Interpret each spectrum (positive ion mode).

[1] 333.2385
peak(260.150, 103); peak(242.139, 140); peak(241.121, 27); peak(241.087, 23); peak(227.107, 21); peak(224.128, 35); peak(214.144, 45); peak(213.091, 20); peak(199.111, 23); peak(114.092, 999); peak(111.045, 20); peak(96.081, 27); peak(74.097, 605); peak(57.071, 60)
Likely formula C16H29NO5 ([M+NH4]+, ion C16H33N2O5+). Eluted at 3.1 min.
Peaks:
57.071 = C4H9+
74.097 = C4H12N+
114.092 = C6H12NO+
214.144 = C11H20NO3+
260.150 = C12H22NO5+ (C4H11N lost)

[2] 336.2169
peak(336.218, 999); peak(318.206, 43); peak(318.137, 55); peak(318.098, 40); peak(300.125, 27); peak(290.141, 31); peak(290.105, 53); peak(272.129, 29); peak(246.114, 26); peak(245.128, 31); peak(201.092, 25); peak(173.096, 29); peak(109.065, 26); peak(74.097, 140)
Likely formula C19H29NO4 ([M+H]+, ion C19H30NO4+). Eluted at 3.1 min.

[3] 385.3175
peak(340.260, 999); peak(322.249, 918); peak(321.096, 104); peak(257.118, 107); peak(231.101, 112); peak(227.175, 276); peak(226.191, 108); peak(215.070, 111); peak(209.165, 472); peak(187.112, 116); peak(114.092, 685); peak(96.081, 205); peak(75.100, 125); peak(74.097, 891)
Losses from the precursor: C2H7N to 340.260. Small ions: 114.092 C6H12NO+, 96.081 C6H10N+, 74.097 C4H12N+. Candidate ion formulas, none certain: C20H41N4O3+, score 0.40. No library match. Eluted at 3.1 min.

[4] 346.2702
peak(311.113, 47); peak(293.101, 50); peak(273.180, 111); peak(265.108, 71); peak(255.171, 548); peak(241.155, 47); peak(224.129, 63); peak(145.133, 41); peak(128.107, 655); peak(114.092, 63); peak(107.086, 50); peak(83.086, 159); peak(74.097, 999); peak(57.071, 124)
Small ions: 128.107 C7H14NO+, 114.092 C6H12NO+, 83.086 C6H11+, 74.097 C4H12N+. Candidate ion formulas, none certain: C17H36N3O4+, score 0.32. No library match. Eluted at 3.1 min.

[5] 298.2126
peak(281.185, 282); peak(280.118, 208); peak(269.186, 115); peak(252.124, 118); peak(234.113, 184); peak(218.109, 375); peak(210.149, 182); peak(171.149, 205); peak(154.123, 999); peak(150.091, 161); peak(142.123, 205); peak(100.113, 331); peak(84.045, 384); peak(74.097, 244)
Likely formula C15H27N3O3 ([M+H]+, ion C15H28N3O3+). Eluted at 3.1 min.
Peaks:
74.097 = C4H12N+
84.045 = C4H6NO+
100.113 = C6H14N+
142.123 = C8H16NO+
150.091 = C9H12NO+
154.123 = C9H16NO+
210.149 = C12H20NO2+ (C3H8N2O lost)
269.186 = C14H25N2O3+ (CH3N lost)

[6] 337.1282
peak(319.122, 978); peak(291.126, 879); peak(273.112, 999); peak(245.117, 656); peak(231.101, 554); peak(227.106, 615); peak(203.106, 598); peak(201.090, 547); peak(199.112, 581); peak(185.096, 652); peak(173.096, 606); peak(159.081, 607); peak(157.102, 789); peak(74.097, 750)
Tentative composition C17H21O7+. A better scan would help confirm this. Eluted at 3.1 min.
Peaks:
157.102 = C12H13+
159.081 = C11H11O+
173.096 = C12H13O+
185.096 = C13H13O+
199.112 = C14H15O+
231.101 = C14H15O3+
245.117 = C15H17O3+ (C2H4O4 lost)
273.112 = C16H17O4+ (CH2O2 + H2O lost)

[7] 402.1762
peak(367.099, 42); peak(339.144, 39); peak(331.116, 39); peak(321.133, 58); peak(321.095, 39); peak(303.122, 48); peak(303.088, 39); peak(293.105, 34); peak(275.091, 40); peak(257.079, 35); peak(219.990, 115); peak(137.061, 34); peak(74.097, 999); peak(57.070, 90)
Tentative composition C18H28NO9+. Eluted at 3.1 min.
Peaks:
57.070 = C4H9+

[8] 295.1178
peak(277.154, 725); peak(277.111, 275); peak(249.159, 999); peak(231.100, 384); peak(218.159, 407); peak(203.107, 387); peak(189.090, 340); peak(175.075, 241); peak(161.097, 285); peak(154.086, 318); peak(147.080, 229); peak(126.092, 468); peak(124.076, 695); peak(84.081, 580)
Small ions: 126.092 C7H12NO+, 124.076 C7H10NO+, 84.081 C5H10N+. Commonly read as 84.081 (lysine or pipecolate immonium), though other structures fit. No confident formula. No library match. Eluted at 3.1 min.

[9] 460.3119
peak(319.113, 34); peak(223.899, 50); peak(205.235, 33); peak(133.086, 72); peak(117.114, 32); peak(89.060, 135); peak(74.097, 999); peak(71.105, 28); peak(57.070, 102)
Small ions: 89.060 C4H9O2+, 74.097 C4H12N+, 57.070 C4H9+. No confident formula. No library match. Eluted at 3.1 min.

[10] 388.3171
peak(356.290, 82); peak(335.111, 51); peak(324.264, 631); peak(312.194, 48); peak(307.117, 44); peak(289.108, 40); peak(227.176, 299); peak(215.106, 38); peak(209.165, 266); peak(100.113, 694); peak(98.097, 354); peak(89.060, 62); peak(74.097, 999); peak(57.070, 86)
Tentative composition C20H42N3O4+. Eluted at 3.1 min.
Peaks:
57.070 = C4H9+
74.097 = C4H12N+
98.097 = C6H12N+
100.113 = C6H14N+
209.165 = C12H21N2O+
227.176 = C12H23N2O2+

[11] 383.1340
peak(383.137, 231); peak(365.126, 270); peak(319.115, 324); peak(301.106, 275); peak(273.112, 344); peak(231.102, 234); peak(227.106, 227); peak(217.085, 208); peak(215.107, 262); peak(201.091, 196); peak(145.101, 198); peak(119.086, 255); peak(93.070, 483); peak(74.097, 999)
Likely formula C18H22O9 ([M+H]+, ion C18H23O9+). Eluted at 3.1 min.
Peaks:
93.070 = C7H9+
119.086 = C9H11+
145.101 = C11H13+
201.091 = C13H13O2+
215.107 = C14H15O2+
231.102 = C14H15O3+
273.112 = C16H17O4+
383.137 = C18H23O9+ (precursor)

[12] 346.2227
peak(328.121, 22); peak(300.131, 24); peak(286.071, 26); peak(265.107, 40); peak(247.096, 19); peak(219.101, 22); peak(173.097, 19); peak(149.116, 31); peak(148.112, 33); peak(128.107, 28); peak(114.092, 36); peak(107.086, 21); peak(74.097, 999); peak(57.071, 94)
Tentative composition C17H32NO6+. Eluted at 3.1 min.
Ranked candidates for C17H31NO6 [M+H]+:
CC(C)CNC(=O)C=CCCC(C)OC1OC(CO)C(O)CC1O, p=7%
CC(C)CNC(=O)C=CCCC(C)OC1CC(O)C(O)C(CO)O1, p=6%
not listed, p=87%
Peaks:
57.071 = C4H9+
74.097 = C4H12N+

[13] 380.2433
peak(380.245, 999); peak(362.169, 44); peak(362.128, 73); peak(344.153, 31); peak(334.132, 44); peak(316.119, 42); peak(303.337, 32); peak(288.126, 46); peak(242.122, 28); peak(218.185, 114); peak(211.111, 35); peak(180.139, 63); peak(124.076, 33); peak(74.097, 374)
Tentative composition C21H34NO5+. Eluted at 3.2 min.
Peaks:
74.097 = C4H12N+
124.076 = C7H10NO+
180.139 = C11H18NO+
380.245 = C21H34NO5+ (precursor)

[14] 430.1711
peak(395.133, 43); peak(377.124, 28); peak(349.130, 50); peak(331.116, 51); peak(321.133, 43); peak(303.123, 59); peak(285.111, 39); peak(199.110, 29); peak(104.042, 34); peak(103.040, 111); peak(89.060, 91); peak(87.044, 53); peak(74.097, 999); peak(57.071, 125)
Tentative composition C19H28NO10+. Eluted at 3.2 min.
Peaks:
57.071 = C4H9+
87.044 = C4H7O2+
89.060 = C4H9O2+
103.040 = C4H7O3+
303.123 = C17H19O5+
349.130 = C18H21O7+ (CH7NO3 lost)

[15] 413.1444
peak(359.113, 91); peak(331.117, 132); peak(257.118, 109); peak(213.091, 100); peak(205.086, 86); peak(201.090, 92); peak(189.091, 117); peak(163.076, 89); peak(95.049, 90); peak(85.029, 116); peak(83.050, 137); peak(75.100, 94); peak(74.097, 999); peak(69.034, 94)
Tentative composition C19H25O10+. Much of the strong signal is not assigned to this ion. Eluted at 3.2 min.

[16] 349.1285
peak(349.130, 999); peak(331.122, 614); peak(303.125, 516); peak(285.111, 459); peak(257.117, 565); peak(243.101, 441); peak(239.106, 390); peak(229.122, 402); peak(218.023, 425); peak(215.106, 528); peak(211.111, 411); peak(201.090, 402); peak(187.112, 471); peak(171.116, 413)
Tentative composition C18H21O7+. Possibly formed in the source. Eluted at 3.2 min.

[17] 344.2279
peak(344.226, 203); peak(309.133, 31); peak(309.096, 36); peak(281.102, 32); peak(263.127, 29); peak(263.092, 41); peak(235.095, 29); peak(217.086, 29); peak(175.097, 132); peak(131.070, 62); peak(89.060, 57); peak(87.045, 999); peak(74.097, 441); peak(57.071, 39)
Tentative composition C14H34NO8+. Eluted at 3.2 min.
Peaks:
87.045 = C4H7O2+
89.060 = C4H9O2+
131.070 = C6H11O3+
175.097 = C8H15O4+
344.226 = C14H34NO8+ (precursor)

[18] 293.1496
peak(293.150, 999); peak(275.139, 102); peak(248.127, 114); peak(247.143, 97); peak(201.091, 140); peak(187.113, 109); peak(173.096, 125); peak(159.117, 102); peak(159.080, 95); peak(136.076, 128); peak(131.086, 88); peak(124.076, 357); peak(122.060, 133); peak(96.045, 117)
Tentative composition C15H21N2O4+. A better scan would help confirm this. Eluted at 3.2 min.
Peaks:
96.045 = C5H6NO+
122.060 = C7H8NO+
124.076 = C7H10NO+
131.086 = C10H11+
136.076 = C8H10NO+
159.117 = C12H15+
173.096 = C12H13O+
187.113 = C13H15O+
201.091 = C13H13O2+ (C2H8N2O2 lost)
275.139 = C15H19N2O3+ (H2O lost)
293.150 = C15H21N2O4+ (precursor)

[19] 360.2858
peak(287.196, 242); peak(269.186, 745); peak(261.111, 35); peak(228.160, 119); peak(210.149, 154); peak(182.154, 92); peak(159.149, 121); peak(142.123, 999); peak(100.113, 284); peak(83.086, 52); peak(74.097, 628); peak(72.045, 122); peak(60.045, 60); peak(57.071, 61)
Likely formula C18H34N2O4 ([M+NH4]+, ion C18H38N3O4+). A better scan would help confirm this. Eluted at 3.2 min.
Peaks:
57.071 = C4H9+
60.045 = C2H6NO+
72.045 = C3H6NO+
74.097 = C4H12N+
83.086 = C6H11+
100.113 = C6H14N+
142.123 = C8H16NO+
159.149 = C8H19N2O+
182.154 = C11H20NO+
228.160 = C12H22NO3+
287.196 = C14H27N2O4+ (C4H11N lost)

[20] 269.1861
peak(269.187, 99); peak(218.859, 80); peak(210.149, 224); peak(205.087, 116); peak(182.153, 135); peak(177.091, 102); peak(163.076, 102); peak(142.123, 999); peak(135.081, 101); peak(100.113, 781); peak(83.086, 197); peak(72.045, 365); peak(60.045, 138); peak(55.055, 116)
Tentative composition C14H25N2O3+. Eluted at 3.2 min.
Peaks:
55.055 = C4H7+
60.045 = C2H6NO+
72.045 = C3H6NO+
83.086 = C6H11+
100.113 = C6H14N+
135.081 = C9H11O+
142.123 = C8H16NO+
177.091 = C11H13O2+ (C3H12N2O lost)
210.149 = C12H20NO2+ (C2H5NO lost)
269.187 = C14H25N2O3+ (precursor)

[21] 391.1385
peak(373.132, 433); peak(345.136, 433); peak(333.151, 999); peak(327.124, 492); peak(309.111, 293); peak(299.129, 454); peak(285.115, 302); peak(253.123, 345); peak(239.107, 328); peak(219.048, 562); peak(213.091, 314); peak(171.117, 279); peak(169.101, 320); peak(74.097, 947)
Tentative composition C20H23O8+. Eluted at 3.3 min.
Peaks:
169.101 = C13H13+
171.117 = C13H15+
213.091 = C14H13O2+
239.107 = C16H15O2+
253.123 = C17H17O2+
299.129 = C18H19O4+ (C2H4O4 lost)
327.124 = C19H19O5+ (CH2O2 + H2O lost)

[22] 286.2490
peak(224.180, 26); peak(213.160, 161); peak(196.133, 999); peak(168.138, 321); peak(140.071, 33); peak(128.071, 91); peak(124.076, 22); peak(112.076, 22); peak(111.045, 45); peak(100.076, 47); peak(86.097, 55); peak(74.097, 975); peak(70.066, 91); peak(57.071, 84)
Tentative composition C15H32N3O2+. Another ion of the same compound would help confirm this. Eluted at 3.3 min.
Peaks:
57.071 = C4H9+
70.066 = C4H8N+
74.097 = C4H12N+
86.097 = C5H12N+
100.076 = C5H10NO+
111.045 = C6H7O2+
128.071 = C6H10NO2+
168.138 = C10H18NO+
213.160 = C11H21N2O2+ (C4H11N lost)

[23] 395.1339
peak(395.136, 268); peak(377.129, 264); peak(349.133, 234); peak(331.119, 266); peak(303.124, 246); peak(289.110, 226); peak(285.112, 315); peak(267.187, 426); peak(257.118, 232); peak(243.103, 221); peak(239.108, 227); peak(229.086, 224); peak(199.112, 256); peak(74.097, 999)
Likely formula C19H22O9 ([M+H]+, ion C19H23O9+). Eluted at 3.3 min.
Peaks:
199.112 = C14H15O+
229.086 = C14H13O3+
239.108 = C16H15O2+
243.103 = C15H15O3+
257.118 = C16H17O3+
285.112 = C17H17O4+
303.124 = C17H19O5+ (C2H4O4 lost)
331.119 = C18H19O6+ (CH2O2 + H2O lost)
395.136 = C19H23O9+ (precursor)

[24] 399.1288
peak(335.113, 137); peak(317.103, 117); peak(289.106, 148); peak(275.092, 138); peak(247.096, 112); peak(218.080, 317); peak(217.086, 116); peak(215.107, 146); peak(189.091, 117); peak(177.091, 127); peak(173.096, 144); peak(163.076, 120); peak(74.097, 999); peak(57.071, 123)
Likely formula C18H22O10 ([M+H]+, ion C18H23O10+). Eluted at 3.3 min.
Peaks:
57.071 = C4H9+
163.076 = C10H11O2+
173.096 = C12H13O+
177.091 = C11H13O2+
189.091 = C12H13O2+
215.107 = C14H15O2+
217.086 = C13H13O3+
275.092 = C15H15O5+
317.103 = C17H17O6+ (CH6O4 lost)
335.113 = C17H19O7+ (CH2O2 + H2O lost)

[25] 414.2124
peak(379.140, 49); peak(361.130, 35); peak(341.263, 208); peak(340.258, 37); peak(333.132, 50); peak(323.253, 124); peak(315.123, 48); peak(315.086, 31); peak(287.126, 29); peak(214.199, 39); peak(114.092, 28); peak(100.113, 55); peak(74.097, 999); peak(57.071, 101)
Tentative composition C20H32NO8+. Eluted at 3.3 min.
Peaks:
57.071 = C4H9+
74.097 = C4H12N+
100.113 = C6H14N+
315.123 = C18H19O5+ (C2H13NO3 lost)

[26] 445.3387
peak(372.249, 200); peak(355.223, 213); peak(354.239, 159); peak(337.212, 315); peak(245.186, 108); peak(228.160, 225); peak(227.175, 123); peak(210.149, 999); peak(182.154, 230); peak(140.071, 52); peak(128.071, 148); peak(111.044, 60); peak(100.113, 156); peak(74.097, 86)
Small ions: 140.071 C7H10NO2+, 128.071 C6H10NO2+, 111.044 C6H7O2+, 100.113 C6H14N+, 74.097 C4H12N+. Candidate ion formulas, none certain: C22H45N4O5+, score 0.25. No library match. Eluted at 3.3 min.

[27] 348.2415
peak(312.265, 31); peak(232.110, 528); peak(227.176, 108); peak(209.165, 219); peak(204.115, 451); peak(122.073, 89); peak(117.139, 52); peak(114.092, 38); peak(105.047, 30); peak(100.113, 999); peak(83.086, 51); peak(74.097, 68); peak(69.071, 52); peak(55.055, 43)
Small ions: 117.139 C6H17N2+, 100.113 C6H14N+, 83.086 C6H11+, 74.097 C4H12N+. No confident formula. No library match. Eluted at 3.3 min.

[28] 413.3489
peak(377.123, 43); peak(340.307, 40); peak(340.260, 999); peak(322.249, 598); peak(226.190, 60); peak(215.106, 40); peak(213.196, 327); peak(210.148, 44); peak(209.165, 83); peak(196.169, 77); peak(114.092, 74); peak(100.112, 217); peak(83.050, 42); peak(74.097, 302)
Tentative composition C22H45N4O3+. Eluted at 3.3 min.
Peaks:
74.097 = C4H12N+
83.050 = C5H7O+
100.112 = C6H14N+
114.092 = C6H12NO+
196.169 = C12H22NO+
209.165 = C12H21N2O+
213.196 = C12H25N2O+
340.260 = C18H34N3O3+ (C4H11N lost)

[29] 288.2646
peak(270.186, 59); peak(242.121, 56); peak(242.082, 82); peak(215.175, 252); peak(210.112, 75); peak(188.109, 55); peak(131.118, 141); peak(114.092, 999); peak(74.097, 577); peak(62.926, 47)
Small ions: 131.118 C6H15N2O+, 114.092 C6H12NO+. No confident formula. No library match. Eluted at 3.4 min.

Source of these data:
Source given for the study: environmental samples
Acquired on: Q Exactive
Setting: shipboard incubation experiment
Method: LC-MS/MS positive mode, Q Exactive
Material: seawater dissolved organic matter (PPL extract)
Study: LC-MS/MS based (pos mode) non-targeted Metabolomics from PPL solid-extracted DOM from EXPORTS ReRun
Keywords: dom, EXPORTS, Marine Metabolomics
Accession: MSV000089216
